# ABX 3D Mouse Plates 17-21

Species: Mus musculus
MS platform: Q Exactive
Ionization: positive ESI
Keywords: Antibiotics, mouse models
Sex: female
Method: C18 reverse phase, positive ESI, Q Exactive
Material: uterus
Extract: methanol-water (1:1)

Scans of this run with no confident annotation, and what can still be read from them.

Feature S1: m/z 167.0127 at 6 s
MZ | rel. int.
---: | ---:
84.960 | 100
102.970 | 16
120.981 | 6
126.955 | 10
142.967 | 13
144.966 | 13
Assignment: Likely inorganic or metal-containing ion. Confidence 0.80.

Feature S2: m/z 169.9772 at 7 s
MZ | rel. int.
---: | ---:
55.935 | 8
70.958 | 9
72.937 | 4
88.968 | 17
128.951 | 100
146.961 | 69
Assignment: Likely inorganic or metal-containing ion. Confidence 0.80.

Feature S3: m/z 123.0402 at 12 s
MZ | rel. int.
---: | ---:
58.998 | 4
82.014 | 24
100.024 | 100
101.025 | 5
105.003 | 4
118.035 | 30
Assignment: Likely magnesium adduct ion: MgC4H7N2O+. Confidence 0.89.

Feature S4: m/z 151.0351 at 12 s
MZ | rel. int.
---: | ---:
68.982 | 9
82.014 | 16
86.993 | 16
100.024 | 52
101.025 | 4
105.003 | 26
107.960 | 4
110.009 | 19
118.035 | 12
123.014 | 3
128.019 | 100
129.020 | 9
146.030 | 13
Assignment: Likely magnesium adduct ion: MgC5H7N2O2+. Confidence 0.79.

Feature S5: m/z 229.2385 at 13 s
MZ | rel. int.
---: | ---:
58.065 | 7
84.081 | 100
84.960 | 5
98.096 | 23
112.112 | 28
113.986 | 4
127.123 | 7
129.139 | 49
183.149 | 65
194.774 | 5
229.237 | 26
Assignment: Likely formula C12H28N4 ([M+H]+, ion C12H29N4+). Confidence 0.71.
Peak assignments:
- 58.065: C3H8N+ (loss of C9H21N3)
- 84.081: C5H10N+ (loss of C7H19N3)
- 98.096: C6H12N+ (loss of C6H17N3)
- 112.112: C7H14N+ (loss of C5H15N3)
- 127.123: C7H15N2+ (loss of C5H14N2)
- 129.139: C7H17N2+ (loss of C5H12N2)
- 229.237: precursor
Candidates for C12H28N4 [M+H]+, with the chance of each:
- CC=NCCCNCCCCNCCCN: 48%
- none of these: 52%

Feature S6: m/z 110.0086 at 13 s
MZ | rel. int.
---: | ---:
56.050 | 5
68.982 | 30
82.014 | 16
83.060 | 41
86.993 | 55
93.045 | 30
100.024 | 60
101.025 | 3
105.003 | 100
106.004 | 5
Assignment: Likely magnesium adduct ion: MgC3H4NO2+. Confidence 0.96.

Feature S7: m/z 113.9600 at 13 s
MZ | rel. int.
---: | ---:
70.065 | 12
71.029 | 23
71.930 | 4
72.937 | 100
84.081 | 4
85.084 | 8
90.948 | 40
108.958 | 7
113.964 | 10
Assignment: Likely inorganic or metal-containing ion. Confidence 0.80.

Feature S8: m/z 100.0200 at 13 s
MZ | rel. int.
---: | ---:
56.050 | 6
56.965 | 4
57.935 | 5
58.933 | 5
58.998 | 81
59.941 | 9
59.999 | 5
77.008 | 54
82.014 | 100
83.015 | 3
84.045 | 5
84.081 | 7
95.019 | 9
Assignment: Formula: undetermined. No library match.

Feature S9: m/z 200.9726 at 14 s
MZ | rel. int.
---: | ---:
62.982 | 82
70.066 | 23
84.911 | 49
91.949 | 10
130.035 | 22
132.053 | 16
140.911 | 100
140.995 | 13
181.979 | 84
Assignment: Likely inorganic or metal-containing ion. Confidence 0.80.

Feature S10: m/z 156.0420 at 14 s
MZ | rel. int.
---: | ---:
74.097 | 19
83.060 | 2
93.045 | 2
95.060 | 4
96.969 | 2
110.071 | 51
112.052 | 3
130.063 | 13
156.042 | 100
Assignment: Likely inorganic or metal-containing ion. This scan alone may not settle the call. Confidence 0.78.

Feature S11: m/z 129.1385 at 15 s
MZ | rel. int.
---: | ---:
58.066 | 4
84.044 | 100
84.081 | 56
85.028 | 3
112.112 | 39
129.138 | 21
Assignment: Likely formula C7H16N2 ([M+H]+, ion C7H17N2+).

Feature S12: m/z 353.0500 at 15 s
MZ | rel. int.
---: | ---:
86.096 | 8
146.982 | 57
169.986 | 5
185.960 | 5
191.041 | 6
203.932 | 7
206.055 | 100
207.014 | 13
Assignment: By mass alone: 86.096 C5H12N+. Ranked ion formulas (unconfirmed): C12H15N2NaO7P+ 0.23. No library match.

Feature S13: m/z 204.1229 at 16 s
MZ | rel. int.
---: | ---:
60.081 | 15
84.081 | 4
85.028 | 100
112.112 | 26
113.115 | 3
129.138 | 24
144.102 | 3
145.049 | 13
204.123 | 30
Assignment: [M]+ of C9H18NO4; a weak lead is Acetylcarnitine, CC(=O)OC(CC(=O)O)C[N+](C)(C)C or something close to it. Confidence 0.70.
Peak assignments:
- 60.081: C3H10N+ (loss of C6H8O4)
- 85.028: C4H5O2+ (loss of C5H13NO2)
- 112.112: C7H14N+ (loss of C2H4O4)
- 145.049: C6H9O4+ (loss of C3H9N)
- 204.123: precursor
Candidates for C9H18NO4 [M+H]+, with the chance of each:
- Acetylcarnitine, CC(=O)OC(CC(=O)O)C[N+](C)(C)C: 30%
- none of these: 70%

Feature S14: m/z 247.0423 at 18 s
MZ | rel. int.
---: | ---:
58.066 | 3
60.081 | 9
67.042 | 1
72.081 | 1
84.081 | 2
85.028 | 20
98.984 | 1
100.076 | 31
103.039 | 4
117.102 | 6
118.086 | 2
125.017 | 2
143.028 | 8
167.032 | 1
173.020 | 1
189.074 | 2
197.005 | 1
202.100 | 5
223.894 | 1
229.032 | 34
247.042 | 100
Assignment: Likely formula C7H12O8 ([M+Na]+, ion C7H12NaO8+).

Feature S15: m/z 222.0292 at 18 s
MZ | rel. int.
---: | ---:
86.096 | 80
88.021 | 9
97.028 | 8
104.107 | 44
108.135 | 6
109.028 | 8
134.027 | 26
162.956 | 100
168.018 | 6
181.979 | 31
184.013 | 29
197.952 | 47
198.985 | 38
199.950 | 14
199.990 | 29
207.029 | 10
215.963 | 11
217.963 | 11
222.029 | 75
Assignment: Tentatively Phosphocholine, C[N+](C)(C)CCOP(=O)([O-])O (C5H14NO4P, [M+K]+).

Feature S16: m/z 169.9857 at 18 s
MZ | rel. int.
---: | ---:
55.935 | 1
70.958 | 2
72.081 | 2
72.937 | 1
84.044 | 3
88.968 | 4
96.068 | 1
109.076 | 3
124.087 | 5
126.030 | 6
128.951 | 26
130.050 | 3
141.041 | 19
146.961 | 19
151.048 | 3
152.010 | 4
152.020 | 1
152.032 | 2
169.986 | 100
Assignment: Likely inorganic or metal-containing ion. This scan alone may not settle the call. Confidence 0.78.

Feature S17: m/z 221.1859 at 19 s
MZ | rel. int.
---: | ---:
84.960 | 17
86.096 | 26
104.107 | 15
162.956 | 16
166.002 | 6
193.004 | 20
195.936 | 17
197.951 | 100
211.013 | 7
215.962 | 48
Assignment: By mass alone: 104.107 C5H14NO+, 86.096 C5H12N+. Formula: undetermined. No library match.

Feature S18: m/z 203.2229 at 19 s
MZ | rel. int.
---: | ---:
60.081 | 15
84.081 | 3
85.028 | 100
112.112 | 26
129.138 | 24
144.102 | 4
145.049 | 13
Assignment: Composition C10H27N4+; not identified further. Much of the strong signal is not assigned to this ion.

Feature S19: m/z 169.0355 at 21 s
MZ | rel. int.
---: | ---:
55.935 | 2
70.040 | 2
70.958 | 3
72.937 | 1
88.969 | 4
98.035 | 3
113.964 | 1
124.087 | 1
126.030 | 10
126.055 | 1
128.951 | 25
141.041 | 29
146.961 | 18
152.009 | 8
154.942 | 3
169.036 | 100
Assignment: Likely Uric acid, O=c1[nH]c(=O)c2[nH]c(O)nc2[nH]1 (C5H4N4O3, [M+H]+). Class: Imidazopyrimidines. Confidence 0.88.
Peak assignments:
- 98.035: C3H4N3O+ (loss of C2HNO2)
- 126.030: C4H4N3O2+ (loss of HNCO)
- 141.041: C4H5N4O2+ (loss of CO)
- 169.036: precursor
Candidates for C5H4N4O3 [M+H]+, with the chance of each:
- Uric acid, O=c1[nH]c(=O)c2[nH]c(O)nc2[nH]1: 88%
- 2,4-dihydro-1H-pyrazolo[4,3-d]pyrimidine-3,5,7-trione, O=c1[nH]c(=O)c2[nH][nH]c(=O)c2[nH]1: 3%
- none of these: 9%

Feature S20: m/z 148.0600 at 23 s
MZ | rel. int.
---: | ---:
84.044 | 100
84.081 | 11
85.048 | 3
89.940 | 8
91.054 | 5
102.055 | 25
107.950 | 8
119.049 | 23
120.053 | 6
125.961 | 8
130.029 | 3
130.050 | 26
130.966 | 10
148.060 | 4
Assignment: Likely glutamic acid, NC(CCC(=O)O)C(=O)O (C5H9NO4, [M+H]+). Class: Carboxylic acids and derivatives. This scan alone may not settle the call. Confidence 0.84.
Peak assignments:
- 84.044: C4H6NO+ (loss of CH2O2 + H2O)
- 102.055: C4H8NO2+ (loss of CH2O2)
- 130.050: C5H8NO3+ (loss of H2O)
- 148.060: precursor
Candidates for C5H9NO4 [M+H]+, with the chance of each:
- glutamic acid, NC(CCC(=O)O)C(=O)O: 84%
- none of these: 16%

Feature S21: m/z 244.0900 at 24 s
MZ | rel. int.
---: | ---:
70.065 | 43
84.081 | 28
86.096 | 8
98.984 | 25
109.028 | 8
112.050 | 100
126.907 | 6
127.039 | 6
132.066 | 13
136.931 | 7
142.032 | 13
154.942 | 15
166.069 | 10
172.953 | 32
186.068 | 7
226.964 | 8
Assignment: Best ion formula, uncertain: C7H15N3NaO5+. Another ion of the same compound would help confirm this. Confidence 0.80.
Peak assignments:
- 70.065: C4H8N+ (loss of C3H7N2NaO5)
- 84.081: C5H10N+ (loss of C2H5N2NaO5)
- 86.096: C5H12N+ (loss of C2H3N2NaO5)
- 109.028: C6H5O2+ (loss of CH10N3NaO3)
- 112.050: C4H6N3O+ (loss of C3H9NaO4)
- 127.039: C6H7O3+ (loss of CH8N3NaO2)
- 132.066: C5H10NO3+ (loss of C2H5N2NaO2)

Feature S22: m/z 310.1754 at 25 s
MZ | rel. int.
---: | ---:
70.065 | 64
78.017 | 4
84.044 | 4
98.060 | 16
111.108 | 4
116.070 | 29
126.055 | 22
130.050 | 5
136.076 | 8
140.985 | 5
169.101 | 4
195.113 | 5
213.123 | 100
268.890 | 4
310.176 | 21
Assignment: [M+H]+ of C15H23N3O4; probably Pro-Pro-Pro, O=C(O)C1CCCN1C(=O)C1CCCN1C(=O)C1CCCN1 or a near isomer. Class: Polypeptides. Confidence 0.78.
Peak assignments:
- 70.065: C4H8N+
- 98.060: C5H8NO+
- 116.070: C5H10NO2+ (loss of C10H14N2O2)
- 126.055: C6H8NO2+ (loss of C9H16N2O2)
- 130.050: C5H8NO3+ (loss of C10H16N2O)
- 136.076: C8H10NO+ (loss of C7H14N2O3)
- 195.113: C10H15N2O2+ (loss of C5H9NO2)
- 213.123: C10H17N2O3+ (loss of C5H7NO)
- 310.176: precursor
Candidates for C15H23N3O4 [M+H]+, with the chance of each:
- Pro-Pro-Pro, O=C(O)C1CCCN1C(=O)C1CCCN1C(=O)C1CCCN1: 78%
- none of these: 22%
